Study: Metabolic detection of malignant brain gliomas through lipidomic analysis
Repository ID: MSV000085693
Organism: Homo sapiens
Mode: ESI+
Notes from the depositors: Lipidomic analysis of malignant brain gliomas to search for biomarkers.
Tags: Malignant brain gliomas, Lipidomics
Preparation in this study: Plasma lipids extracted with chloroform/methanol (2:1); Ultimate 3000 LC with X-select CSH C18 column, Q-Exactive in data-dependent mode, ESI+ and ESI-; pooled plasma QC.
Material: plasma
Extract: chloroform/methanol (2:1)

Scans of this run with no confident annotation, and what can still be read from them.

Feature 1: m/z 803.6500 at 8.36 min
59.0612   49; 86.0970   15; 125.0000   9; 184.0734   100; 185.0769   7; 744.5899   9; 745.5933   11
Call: Low-mass fragments fit 86.0970 C5H12N+, 59.0612 C2H7N2+.

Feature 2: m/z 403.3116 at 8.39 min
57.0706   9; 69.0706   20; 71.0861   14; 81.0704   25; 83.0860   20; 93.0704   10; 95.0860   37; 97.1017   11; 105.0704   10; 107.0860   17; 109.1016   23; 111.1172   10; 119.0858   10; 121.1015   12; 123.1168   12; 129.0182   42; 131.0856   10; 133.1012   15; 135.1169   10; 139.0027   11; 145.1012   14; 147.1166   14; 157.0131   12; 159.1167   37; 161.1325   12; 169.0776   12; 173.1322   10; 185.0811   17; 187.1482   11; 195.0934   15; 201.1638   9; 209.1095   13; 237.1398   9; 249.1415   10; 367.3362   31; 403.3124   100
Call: Mass differences fit HCl to 367.3362. Low-mass fragments fit 161.1325 C12H17+, 145.1012 C11H13+, 135.1169 C10H15+, 133.1012 C10H13+, 131.0856 C10H11+, 123.1168 C9H15+, 121.1015 C9H13+, 119.0858 C9H11+, 111.1172 C8H15+, 109.1016 C8H13+, 107.0860 C8H11+, 105.0704 C8H9+, 97.1017 C7H13+, 95.0860 C7H11+, 93.0704 C7H9+, 83.0860 C6H11+, 81.0704 C6H9+, 71.0861 C5H11+, 69.0706 C5H9+, 57.0706 C4H9+.

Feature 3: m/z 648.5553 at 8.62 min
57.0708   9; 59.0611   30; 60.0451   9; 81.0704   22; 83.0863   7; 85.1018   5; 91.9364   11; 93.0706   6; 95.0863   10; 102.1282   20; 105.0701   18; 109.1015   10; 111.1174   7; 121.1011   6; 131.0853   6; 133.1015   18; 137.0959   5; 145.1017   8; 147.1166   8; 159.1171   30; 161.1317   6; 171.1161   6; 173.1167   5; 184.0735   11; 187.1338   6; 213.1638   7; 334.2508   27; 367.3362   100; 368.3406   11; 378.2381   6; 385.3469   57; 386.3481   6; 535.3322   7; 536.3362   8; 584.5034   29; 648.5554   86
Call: Low-mass fragments fit 159.1171 C12H15+, 145.1017 C11H13+, 133.1015 C10H13+, 131.0853 C10H11+, 121.1011 C9H13+, 111.1174 C8H15+, 109.1015 C8H13+, 105.0701 C8H9+, 102.1282 C6H16N+, 95.0863 C7H11+, 93.0706 C7H9+, 85.1018 C6H13+, 83.0863 C6H11+, 81.0704 C6H9+, 60.0451 C2H6NO+, 59.0611 C2H7N2+, 57.0708 C4H9+.
